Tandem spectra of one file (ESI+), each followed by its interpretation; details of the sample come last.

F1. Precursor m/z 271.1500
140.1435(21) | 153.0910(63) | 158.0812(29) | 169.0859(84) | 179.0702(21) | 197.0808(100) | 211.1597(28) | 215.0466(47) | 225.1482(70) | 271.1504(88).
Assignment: Unassigned. RT 171 s.

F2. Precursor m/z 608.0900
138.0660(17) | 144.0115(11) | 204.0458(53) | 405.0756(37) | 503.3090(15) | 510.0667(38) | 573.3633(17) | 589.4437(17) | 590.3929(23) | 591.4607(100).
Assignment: Best ion formula, uncertain: C17H28N3O17P2+. Much of the strong signal is not assigned to this ion. RT 157 s.

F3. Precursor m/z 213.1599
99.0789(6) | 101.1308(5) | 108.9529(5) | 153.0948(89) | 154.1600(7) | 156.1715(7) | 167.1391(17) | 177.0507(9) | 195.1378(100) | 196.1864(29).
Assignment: Composition C11H21N2O2+; not identified further. This scan alone may not settle the call. Much of the strong signal is not assigned to this ion. RT 111 s.

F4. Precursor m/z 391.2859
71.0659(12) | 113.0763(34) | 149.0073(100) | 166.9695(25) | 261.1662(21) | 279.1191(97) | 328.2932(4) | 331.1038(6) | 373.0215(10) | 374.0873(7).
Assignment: Best ion formula, uncertain: C24H39O4+. This scan alone may not settle the call. Much of the strong signal is not assigned to this ion. RT 132 s.

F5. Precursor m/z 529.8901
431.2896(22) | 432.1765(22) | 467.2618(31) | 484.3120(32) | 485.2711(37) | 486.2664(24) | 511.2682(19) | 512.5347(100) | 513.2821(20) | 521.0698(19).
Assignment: Likely inorganic or metal-containing ion. This scan alone may not settle the call. Estimated probability 0.78. RT 153 s.

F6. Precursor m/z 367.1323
90.0550(10) "C3H8NO2+" | 114.0373(6) "C5H8NS+" | 116.0706(8) "C5H10NO2+" | 160.0426(100) "C6H10NO2S+ from *C1NC(C(=O)O)C(C)(C)S1" | 176.0706(7) "C10H10NO2+" | 208.0967(8) "C11H14NO3+ from *C(NC(=O)Cc1ccccc1)C(=O)OC" | 217.0640(45) | 220.0425(17) "C11H10NO2S+" | 234.0581(8) "C12H12NO2S+" | 335.1060(28) "C16H19N2O4S+ loss of CH4O".
Assignment: Likely COC(=O)C(NC(=O)Cc1ccccc1)C1NC(C(=O)O)C(C)(C)S1 (C17H22N2O5S, [M+H]+). Likely class: Carboxylic acids and derivatives. Estimated probability 0.72. RT 168 s.
Possible structures for C17H22N2O5S [M+H]+ (probability): COC(=O)C(NC(=O)Cc1ccccc1)C1NC(C(=O)O)C(C)(C)S1 0.72; other 0.28

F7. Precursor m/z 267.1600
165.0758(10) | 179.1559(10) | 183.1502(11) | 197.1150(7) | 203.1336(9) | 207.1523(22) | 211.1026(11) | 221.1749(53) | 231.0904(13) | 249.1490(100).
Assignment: Best ion formula, uncertain: C15H23O4+. This scan alone may not settle the call. Much of the strong signal is not assigned to this ion. RT 169 s.

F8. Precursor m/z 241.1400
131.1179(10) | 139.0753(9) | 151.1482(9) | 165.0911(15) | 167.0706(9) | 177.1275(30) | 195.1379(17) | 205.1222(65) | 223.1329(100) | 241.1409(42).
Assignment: Unassigned. RT 170 s.

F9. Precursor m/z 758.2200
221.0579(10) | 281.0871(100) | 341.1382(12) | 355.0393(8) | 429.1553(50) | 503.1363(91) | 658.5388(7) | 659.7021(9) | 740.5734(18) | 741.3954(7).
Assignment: Likely siloxane background ion. This scan alone may not settle the call. Estimated probability 0.93. RT 150 s.

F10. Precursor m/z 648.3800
99.0441(28) "C5H7O2+" | 111.0441(17) "C6H7O2+" | 131.0701(10) "C6H11O3+" | 133.0858(100) "C6H13O3+" | 155.0702(30) "C8H11O3+" | 173.0807(15) "C8H13O4+" | 177.1119(30) "C8H17O4+" | 261.1330(9) "C12H21O6+" | 305.1589(10) "C14H25O7+" | 631.3534(13) "C28H55O15+ loss of NH3".
Assignment: Likely formula C28H54O15 ([M+NH4]+, ion C28H58NO15+). Estimated probability 0.78. RT 179 s.

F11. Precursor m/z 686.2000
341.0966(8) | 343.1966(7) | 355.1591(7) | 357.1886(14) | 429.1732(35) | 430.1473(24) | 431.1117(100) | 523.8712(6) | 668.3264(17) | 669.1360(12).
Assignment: Likely siloxane background ion. This scan alone may not settle the call. Estimated probability 0.93. RT 123 s.

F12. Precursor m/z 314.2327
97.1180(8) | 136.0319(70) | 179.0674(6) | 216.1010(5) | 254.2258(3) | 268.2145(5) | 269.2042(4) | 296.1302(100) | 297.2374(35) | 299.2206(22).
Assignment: Best ion formula, uncertain: C17H32NO4+. This scan alone may not settle the call. Much of the strong signal is not assigned to this ion. RT 165 s.

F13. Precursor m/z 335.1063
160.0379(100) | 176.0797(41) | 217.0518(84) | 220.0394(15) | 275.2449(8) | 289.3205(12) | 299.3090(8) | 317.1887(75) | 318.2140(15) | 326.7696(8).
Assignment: Best ion formula, uncertain: C16H19N2O4S+. RT 179 s.

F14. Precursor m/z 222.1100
119.0491(5) "C8H7O+" | 161.9820(1) | 163.0387(1) "C9H7O3+ loss of C3H9N" | 163.0752(3) "C10H11O2+ loss of C2H5NO" | 164.9575(2) | 170.9253(1) | 178.1225(20) "C11H16NO+ loss of CO2" | 179.9930(1) | 204.1378(2) | 222.1123(100) "C12H16NO3+ precursor".
Assignment: Likely formula C12H15NO3 ([M+H]+, ion C12H16NO3+). Estimated probability 0.87. RT 102 s.

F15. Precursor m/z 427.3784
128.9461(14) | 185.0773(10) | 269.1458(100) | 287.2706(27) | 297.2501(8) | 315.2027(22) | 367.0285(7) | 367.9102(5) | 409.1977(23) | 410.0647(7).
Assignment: Best ion formula, uncertain: C26H51O4+. This scan alone may not settle the call. Much of the strong signal is not assigned to this ion. RT 122 s.

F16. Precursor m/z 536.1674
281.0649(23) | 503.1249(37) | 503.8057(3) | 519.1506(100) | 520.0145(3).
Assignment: Likely siloxane background ion. This scan alone may not settle the call. Estimated probability 0.93. RT 130 s.

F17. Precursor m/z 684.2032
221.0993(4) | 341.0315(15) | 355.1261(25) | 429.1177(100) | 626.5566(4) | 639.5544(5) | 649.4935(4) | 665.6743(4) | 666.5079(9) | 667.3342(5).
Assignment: Likely siloxane background ion. This scan alone may not settle the call. Estimated probability 0.93. RT 162 s.

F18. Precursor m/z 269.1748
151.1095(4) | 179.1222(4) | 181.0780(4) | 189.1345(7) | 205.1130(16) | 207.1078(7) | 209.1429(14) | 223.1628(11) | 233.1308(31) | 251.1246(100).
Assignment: Composition C15H25O4+; not identified further. This scan alone may not settle the call. Much of the strong signal is not assigned to this ion. RT 165 s.

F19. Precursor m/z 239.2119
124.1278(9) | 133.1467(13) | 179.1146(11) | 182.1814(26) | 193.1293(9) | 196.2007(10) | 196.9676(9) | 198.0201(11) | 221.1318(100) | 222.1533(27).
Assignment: Composition C14H27N2O+; not identified further. This scan alone may not settle the call. Much of the strong signal is not assigned to this ion. RT 105 s.

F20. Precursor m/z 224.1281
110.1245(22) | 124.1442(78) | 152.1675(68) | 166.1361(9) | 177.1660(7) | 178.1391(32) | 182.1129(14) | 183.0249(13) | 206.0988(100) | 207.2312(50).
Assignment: Best ion formula, uncertain: C12H18NO3+. This scan alone may not settle the call. Much of the strong signal is not assigned to this ion. RT 158 s.

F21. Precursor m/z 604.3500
99.0441(37) "C5H7O2+" | 111.0441(23) "C6H7O2+" | 125.0596(11) "C7H9O2+" | 129.0545(7) "C6H9O3+" | 131.0702(11) "C6H11O3+" | 133.0858(100) "C6H13O3+" | 155.0702(31) "C8H11O3+" | 173.0807(13) "C8H13O4+" | 175.0963(8) "C8H15O4+" | 177.1118(18) "C8H17O4+".
Assignment: Likely formula C26H50O14 ([M+NH4]+, ion C26H54NO14+). Estimated probability 0.78. RT 180 s.

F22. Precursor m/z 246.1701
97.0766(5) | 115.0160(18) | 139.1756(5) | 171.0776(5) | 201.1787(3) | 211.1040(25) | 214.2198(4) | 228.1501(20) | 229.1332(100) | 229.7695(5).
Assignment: Best ion formula, uncertain: C12H24NO4+. This scan alone may not settle the call. Much of the strong signal is not assigned to this ion. RT 173 s.

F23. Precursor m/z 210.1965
98.0961(8) "C6H12N+" | 113.1074(5) "C6H13N2+ loss of C6H11N" | 138.1277(24) "C9H16N+ loss of C3H8N2" | 148.1122(7) | 153.1384(100) "C9H17N2+ loss of C3H7N" | 164.1065(13) | 164.9576(15) | 192.1012(6) | 193.1701(7) "C12H21N2+ loss of NH3" | 210.1966(25) "C12H24N3+ precursor".
Assignment: Likely formula C12H23N3 ([M+H]+, ion C12H24N3+). This scan alone may not settle the call. Estimated probability 0.77. RT 137 s.

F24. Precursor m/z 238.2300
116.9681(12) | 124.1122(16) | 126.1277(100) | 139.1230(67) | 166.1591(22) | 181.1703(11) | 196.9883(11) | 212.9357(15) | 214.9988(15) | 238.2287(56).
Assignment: No confident match or formula. RT 105 s.

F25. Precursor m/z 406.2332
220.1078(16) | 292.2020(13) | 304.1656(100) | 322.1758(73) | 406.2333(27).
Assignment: Ranked ion formulas (unconfirmed): C21H32N3O5+ 0.58. The first would be C21H31N3O5 as [M+H]+. Under C21H32N3O5+: peaks explained: 322.1758 C16H24N3O4+, 304.1656 C16H22N3O3+, 292.2020 C16H26N3O2+, 220.1078 C11H14N3O2+. RT 167 s.

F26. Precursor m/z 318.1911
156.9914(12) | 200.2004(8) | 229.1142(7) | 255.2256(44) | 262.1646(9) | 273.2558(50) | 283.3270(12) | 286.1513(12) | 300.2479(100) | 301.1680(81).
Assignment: Best ion formula, uncertain: C15H28NO6+. This scan alone may not settle the call. Much of the strong signal is not assigned to this ion. RT 163 s.

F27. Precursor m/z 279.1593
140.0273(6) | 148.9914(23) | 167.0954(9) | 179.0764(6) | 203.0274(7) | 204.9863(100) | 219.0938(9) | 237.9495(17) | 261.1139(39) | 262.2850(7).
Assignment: Best ion formula, uncertain: C16H23O4+. This scan alone may not settle the call. Much of the strong signal is not assigned to this ion. RT 102 s.

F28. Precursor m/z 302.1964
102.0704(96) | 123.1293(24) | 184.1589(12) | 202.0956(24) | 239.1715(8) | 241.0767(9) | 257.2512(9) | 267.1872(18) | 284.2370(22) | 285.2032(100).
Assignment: Composition C15H28NO5+; not identified further. This scan alone may not settle the call. Much of the strong signal is not assigned to this ion. RT 167 s.

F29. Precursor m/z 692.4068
99.0440(30) "C5H7O2+" | 111.0440(19) "C6H7O2+" | 125.0597(9) "C7H9O2+" | 129.0546(6) "C6H9O3+" | 131.0701(10) "C6H11O3+" | 133.0857(100) "C6H13O3+" | 155.0701(29) "C8H11O3+" | 173.0806(13) "C8H13O4+" | 177.1118(22) "C8H17O4+" | 199.0961(8) "C10H15O4+".
Assignment: Best ion formula, uncertain: C30H62NO16+. Estimated probability 0.52. RT 182 s.

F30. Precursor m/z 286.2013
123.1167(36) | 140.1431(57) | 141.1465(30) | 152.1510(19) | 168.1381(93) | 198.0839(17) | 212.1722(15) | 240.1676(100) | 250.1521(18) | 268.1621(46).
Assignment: Composition C15H28NO4+; not identified further. This scan alone may not settle the call. RT 166 s.

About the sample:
Species: Homo sapiens
Mass spectrometer: LTQ Orbitrap Velos
Sample: time: 0 h; treatment: mock infection; material: primary human airway epithelial cells; method: lipidomics LC-MS/MS positive mode, HSS T3 column, LTQ Orbitrap Velos
Title: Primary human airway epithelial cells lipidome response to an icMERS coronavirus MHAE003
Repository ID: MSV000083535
